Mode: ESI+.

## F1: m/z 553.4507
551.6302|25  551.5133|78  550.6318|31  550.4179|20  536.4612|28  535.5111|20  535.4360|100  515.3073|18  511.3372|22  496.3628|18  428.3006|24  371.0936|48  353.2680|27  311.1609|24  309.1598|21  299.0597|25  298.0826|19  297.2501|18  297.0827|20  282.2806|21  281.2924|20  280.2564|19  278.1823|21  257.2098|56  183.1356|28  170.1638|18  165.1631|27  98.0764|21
Best ion formula, uncertain: C33H61O6+. This scan alone may not settle the call. Some main peaks are unassigned, so the spectrum may be mixed. Retention time: 8.6 min.

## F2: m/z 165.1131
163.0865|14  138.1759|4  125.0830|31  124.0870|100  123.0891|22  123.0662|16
Formula candidates: C8H13N4+ (score 0.51, explains 65%). Assuming C8H13N4+: fragments: 125.0830 C5H9N4+, 124.0870 C6H10N3+, 123.0662 C5H7N4+. Losses from the precursor: C3H6 to 123.0662. Retention time: 8.6 min.

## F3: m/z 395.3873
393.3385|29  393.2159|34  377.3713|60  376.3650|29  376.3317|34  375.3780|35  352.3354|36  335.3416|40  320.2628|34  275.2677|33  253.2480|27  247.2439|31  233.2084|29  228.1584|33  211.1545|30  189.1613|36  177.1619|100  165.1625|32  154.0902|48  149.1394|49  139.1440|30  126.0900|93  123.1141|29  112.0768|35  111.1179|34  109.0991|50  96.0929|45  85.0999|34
Low-mass fragments fit 149.1394 C5H17N4O+, 111.1179 C8H15+. Retention time: 8.7 min.

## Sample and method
Organism or sample type: Homo sapiens
MS platform: maXis
Run details: dentition stage: Primary; method: C18 reverse phase, ESI positive, maXis; extract: methanol-water (4:1); clinical group: severe dental caries; material: saliva
Title: Children Saliva
Accession: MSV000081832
